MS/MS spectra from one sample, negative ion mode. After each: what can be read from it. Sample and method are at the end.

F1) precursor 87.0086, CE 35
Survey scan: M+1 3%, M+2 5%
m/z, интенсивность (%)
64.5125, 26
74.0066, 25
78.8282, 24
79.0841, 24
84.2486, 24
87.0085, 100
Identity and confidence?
The ion is C3H3O3-. Possibly formed in the source. Eluted at 3.6 min.

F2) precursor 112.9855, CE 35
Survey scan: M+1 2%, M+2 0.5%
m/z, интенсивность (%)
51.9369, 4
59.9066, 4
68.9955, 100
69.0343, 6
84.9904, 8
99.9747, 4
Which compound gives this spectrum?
[M-H]- of C2HF3O2, probably Trifluoroacetic acid, O=C(O)C(F)(F)F. Likely class: Carboxylic acids and derivatives. (p = 0.81). Eluted at 3.7 min.
Possible structures for C2HF3O2 [M-H]- (probability): Trifluoroacetic acid, O=C(O)C(F)(F)F (0.81) | other (0.19)
Assigned peaks: m/z 68.9955 CF3- (CO2 lost) | m/z 84.9904 CF3O- (CO lost)

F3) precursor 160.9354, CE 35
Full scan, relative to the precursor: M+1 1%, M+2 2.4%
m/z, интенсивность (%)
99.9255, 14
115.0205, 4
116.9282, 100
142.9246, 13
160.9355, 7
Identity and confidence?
Reads as inorganic or metal-containing ion. (p = 0.80). Eluted at 3.7 min.

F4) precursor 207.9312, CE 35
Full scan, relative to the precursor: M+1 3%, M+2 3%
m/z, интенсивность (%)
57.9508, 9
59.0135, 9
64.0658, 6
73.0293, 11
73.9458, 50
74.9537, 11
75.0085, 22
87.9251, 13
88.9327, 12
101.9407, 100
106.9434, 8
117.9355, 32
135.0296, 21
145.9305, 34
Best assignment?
Reads as inorganic or metal-containing ion. (p = 0.80). Eluted at 3.7 min.

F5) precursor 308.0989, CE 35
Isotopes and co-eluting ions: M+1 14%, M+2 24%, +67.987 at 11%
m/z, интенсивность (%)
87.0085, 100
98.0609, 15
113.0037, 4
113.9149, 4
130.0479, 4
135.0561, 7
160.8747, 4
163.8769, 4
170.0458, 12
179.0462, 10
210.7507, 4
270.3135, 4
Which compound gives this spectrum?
[M-H]- of C11H19NO9, probably N-acetylneuraminate, CC(=O)NC1C(O)CC(O)(C(=O)O)OC1C(O)C(O)CO. Likely class: Organooxygen compounds. This scan alone may not settle the call. (p = 0.75). Eluted at 3.7 min.
Possible structures for C11H19NO9 [M-H]- (probability): N-acetylneuraminate, CC(=O)NC1C(O)CC(O)(C(=O)O)OC1C(O)C(O)CO (0.75) | Aceneuramic acid, CC(=O)NC(C(O)CC(=O)C(=O)O)C(O)C(O)C(O)CO (0.05) | other (0.20)
Assigned peaks: m/z 87.0085 C3H3O3- | m/z 98.0609 C5H8NO- | m/z 170.0458 C7H8NO4- (C4H10O5 lost)

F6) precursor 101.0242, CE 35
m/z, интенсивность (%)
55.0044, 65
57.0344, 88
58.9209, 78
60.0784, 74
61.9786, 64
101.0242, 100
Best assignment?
Tentative composition C4H5O3-. This scan alone may not settle the call. The spectrum may be mixed. Eluted at 3.7 min.

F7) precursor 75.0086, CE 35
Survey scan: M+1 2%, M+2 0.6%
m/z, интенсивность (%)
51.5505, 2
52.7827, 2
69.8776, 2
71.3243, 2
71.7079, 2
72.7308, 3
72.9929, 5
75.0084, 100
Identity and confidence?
The ion is C2H3O3-. This scan alone may not settle the call. Eluted at 3.7 min.

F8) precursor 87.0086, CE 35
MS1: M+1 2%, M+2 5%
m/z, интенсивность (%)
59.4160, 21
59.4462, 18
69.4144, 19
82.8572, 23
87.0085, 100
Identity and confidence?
The ion is C3H3O3-. Possibly formed in the source. Eluted at 3.7 min.

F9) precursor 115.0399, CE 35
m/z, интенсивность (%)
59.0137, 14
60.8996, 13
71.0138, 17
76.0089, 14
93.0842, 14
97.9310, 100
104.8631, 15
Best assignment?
The ion is C5H7O3-. This scan alone may not settle the call. Some main peaks are unassigned, so the spectrum may be mixed. The spectrum may be mixed. Eluted at 3.7 min.

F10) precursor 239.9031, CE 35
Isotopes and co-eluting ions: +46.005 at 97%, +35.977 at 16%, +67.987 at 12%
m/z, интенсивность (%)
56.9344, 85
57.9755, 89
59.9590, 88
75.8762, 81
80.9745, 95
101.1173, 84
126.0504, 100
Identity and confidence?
Reads as inorganic or metal-containing ion. (p = 0.65). Eluted at 3.8 min.

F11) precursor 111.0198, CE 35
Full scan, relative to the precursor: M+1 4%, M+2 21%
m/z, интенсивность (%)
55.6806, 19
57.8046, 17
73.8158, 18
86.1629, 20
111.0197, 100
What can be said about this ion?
The ion is C4H3N2O2-. Possibly formed in the source. Eluted at 3.8 min.

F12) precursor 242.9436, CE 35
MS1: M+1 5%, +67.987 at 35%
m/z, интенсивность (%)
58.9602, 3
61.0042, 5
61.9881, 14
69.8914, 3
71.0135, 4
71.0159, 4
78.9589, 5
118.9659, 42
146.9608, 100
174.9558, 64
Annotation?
Reads as inorganic or metal-containing ion. This scan alone may not settle the call. (p = 0.78). Eluted at 3.8 min.

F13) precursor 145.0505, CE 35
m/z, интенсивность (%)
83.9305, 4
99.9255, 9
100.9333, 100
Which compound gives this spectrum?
The ion is C6H9O4-. Some main peaks are unassigned, so the spectrum may be mixed. The spectrum may be mixed. Eluted at 3.8 min.

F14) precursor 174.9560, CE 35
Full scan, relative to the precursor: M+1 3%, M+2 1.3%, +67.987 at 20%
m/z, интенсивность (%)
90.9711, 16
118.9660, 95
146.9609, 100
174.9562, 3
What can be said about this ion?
Likely calcium adduct ion: CaC3H3O6-. (p = 0.89). Eluted at 3.8 min.

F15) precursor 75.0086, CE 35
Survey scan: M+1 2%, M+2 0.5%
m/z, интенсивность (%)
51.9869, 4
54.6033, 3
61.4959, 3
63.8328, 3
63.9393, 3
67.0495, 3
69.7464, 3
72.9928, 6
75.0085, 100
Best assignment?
Tentative composition C2H3O3-. Eluted at 3.8 min.

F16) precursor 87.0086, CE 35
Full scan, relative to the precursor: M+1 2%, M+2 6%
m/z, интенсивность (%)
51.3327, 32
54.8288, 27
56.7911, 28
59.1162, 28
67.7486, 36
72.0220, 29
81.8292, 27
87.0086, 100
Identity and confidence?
The ion is C3H3O3-. Possibly formed in the source. Some main peaks are unassigned, so the spectrum may be mixed. Eluted at 3.8 min.

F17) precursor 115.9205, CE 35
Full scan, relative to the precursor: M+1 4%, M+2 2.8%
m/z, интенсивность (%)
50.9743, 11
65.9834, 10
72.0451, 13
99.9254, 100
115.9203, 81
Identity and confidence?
Reads as inorganic or metal-containing ion. (p = 0.65). Eluted at 3.8 min.

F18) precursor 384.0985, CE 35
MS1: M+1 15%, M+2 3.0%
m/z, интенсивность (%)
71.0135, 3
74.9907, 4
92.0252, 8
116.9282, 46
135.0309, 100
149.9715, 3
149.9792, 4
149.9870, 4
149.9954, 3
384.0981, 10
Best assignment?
Tentatively NC(CCSCC1OC(n2cnc3c(O)ncnc32)C(O)C1O)C(=O)O (C14H19N5O6S, [M-H]-). Likely class: 5'-deoxyribonucleosides. (p = 0.56). Eluted at 3.8 min.
Possible structures for C14H19N5O6S [M-H]- (probability): NC(CCSCC1OC(n2cnc3c(O)ncnc32)C(O)C1O)C(=O)O (0.56) | other (0.44)
Assigned peaks: m/z 74.9907 C2H3OS- | m/z 92.0252 C4H2N3- | m/z 135.0309 C5H3N4O- | m/z 384.0981 C14H18N5O6S- (precursor)

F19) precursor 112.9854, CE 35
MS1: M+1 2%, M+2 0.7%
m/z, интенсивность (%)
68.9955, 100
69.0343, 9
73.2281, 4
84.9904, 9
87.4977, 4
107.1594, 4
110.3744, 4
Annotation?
[M-H]- of C2HF3O2, probably Trifluoroacetic acid, O=C(O)C(F)(F)F. (p = 0.81). Eluted at 3.8 min.
Possible structures for C2HF3O2 [M-H]- (probability): Trifluoroacetic acid, O=C(O)C(F)(F)F (0.81) | other (0.19)
Assigned peaks: m/z 68.9955 CF3- (CO2 lost) | m/z 84.9904 CF3O- (CO lost)

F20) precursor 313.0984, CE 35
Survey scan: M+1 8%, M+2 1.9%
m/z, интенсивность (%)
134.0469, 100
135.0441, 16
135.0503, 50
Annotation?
[M+HCOO]- of C10H13N5O4, probably Adenosine, Nc1ncnc2c1ncn2C1OC(CO)C(O)C1O. Likely class: Purine nucleosides. The selected precursor is its M+1 isotope peak. (p = 0.77). Eluted at 3.8 min.

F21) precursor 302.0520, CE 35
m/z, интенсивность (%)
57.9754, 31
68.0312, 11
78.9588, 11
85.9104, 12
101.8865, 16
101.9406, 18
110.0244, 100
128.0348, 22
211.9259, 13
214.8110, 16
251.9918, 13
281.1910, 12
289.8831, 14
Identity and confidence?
Tentative composition C11H12NO9-. This scan alone may not settle the call. Some main peaks are unassigned, so the spectrum may be mixed. The spectrum may be mixed. Eluted at 3.8 min.

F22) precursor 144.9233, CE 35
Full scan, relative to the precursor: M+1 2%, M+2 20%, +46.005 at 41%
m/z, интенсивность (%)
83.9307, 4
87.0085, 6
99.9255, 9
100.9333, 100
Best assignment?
Reads as inorganic or metal-containing ion. (p = 0.80). Eluted at 3.8 min.

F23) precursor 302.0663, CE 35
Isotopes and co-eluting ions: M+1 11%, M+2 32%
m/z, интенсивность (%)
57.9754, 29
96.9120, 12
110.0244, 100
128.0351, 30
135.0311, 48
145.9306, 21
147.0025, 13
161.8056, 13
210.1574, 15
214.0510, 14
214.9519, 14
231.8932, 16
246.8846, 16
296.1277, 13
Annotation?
Tentatively Adenosine, Nc1ncnc2c1ncn2C1OC(CO)C(O)C1O or a related isomer (C10H13N5O4, [M+Cl]-). Another ion of the same compound would help confirm this. (p = 0.53). Eluted at 3.9 min.
Assigned peaks: m/z 110.0244 C5H4NO2- (C5H9ClN4O2 lost) | m/z 128.0351 C5H6NO3- (C5H7ClN4O lost) | m/z 135.0311 C5H3N4O- (C5H10ClNO3 lost) | m/z 214.0510 C9H11ClN2O2-•

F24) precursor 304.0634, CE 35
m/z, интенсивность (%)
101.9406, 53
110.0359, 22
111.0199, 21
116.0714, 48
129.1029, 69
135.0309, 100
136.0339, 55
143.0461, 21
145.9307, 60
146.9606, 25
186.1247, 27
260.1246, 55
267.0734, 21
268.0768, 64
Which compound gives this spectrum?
Reads as inorganic or metal-containing ion. This scan alone may not settle the call. (p = 0.78) The spectrum may be mixed. Eluted at 3.9 min.

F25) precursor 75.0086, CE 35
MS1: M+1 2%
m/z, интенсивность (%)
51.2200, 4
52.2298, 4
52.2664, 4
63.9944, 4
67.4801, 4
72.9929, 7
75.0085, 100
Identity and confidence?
The ion is C2H3O3-. This scan alone may not settle the call. Eluted at 3.9 min.

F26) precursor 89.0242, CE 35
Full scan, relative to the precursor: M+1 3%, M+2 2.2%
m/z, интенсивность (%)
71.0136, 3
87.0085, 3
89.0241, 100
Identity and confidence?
C3H5O3-; most likely C3H6O3 as [M-H]-. No structure assigned. (p = 0.97). Eluted at 3.9 min.
Possible structures for C3H6O3 [M-H]- (probability): Lactic acid, CC(O)C(=O)O (0.49) | Dihydroxyacetone, O=C(CO)CO (0.08) | other (0.43)
Assigned peaks: m/z 71.0136 C3H3O2- (H2O lost) | m/z 89.0241 C3H5O3- (precursor)

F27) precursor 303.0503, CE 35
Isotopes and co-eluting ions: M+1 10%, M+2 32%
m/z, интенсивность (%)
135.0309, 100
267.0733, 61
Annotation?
[M+Cl]- of C10H12N4O5, probably Inosine, O=c1nc[nH]c2c1ncn2C1OC(CO)C(O)C1O. (p = 0.78). Eluted at 3.9 min.
Possible structures for C10H12N4O5 [M+Cl]- (probability): Inosine, O=c1nc[nH]c2c1ncn2C1OC(CO)C(O)C1O (0.78) | other (0.22)
Assigned peaks: m/z 135.0309 C5H3N4O- (*n1cnc2c(=O)nc[nH]c21) | m/z 267.0733 C10H11N4O5- (HCl lost)

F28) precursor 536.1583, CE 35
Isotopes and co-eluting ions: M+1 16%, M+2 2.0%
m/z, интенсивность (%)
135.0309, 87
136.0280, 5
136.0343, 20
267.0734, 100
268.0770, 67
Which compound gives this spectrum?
The ion is C20H23N8O10-. The selected precursor is its M+1 isotope peak. (p = 0.97). Eluted at 3.9 min.

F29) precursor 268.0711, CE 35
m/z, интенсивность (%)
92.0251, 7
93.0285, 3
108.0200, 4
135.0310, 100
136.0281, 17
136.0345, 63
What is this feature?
Unknown. The spectrum may be mixed. Eluted at 3.9 min.

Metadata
Sample origin: Homo sapiens
MS platform: Thermo Fusion Tribrid Orbitrap
Preparation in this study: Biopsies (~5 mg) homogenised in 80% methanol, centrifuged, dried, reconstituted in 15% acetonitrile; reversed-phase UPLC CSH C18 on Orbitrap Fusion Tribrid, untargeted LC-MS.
This injection: treatment: after FMT-AID; material: colon biopsy; clinical group: ulcerative colitis; chromatography: Reversed phase; ACQUITY UPLC CSH C18 (100 x 1 mm, 1.7 um); factor: Post-FMT
Data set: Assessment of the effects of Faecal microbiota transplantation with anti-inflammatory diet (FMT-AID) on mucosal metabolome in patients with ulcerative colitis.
